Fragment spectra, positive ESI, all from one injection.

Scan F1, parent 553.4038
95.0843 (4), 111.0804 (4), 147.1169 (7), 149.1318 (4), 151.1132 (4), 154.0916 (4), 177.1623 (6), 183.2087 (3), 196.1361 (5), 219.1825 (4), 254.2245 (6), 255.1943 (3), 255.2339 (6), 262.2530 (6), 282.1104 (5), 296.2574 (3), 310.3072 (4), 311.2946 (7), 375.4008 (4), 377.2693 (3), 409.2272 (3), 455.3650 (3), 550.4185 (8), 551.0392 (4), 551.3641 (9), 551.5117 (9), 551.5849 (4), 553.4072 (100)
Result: Ion formula probably C30H58NaO7+. A better scan would help confirm this. Retention time: 8.8 min.

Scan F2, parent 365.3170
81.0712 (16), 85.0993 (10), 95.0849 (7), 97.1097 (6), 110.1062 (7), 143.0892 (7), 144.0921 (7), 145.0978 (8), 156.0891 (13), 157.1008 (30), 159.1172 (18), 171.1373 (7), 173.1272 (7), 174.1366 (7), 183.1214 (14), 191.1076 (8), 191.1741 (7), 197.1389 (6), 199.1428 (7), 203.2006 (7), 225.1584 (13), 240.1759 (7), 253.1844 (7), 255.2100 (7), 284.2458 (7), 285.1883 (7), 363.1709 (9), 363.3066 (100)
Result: Ion formula probably C25H42Na+. This ion alone may not settle the call. Some main peaks are unassigned, so the spectrum may be mixed. Retention time: 8.8 min.

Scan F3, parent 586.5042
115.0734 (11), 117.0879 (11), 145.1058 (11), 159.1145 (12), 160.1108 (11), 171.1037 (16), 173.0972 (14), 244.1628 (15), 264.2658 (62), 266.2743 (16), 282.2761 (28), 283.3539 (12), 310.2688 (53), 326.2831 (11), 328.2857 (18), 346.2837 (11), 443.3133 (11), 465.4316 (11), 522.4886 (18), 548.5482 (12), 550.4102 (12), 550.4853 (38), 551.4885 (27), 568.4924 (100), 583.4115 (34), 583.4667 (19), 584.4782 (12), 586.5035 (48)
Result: Ion formula probably C34H68NO6+. Retention time: 8.9 min.

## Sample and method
Organism or sample type: Homo sapiens
MS platform: maXis impact HD
Method: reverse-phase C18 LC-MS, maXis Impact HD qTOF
Extract: 90% ethanol-water
Material: stool (fecal swab)
Dataset: American Gut Phase 1 - Metabolomics
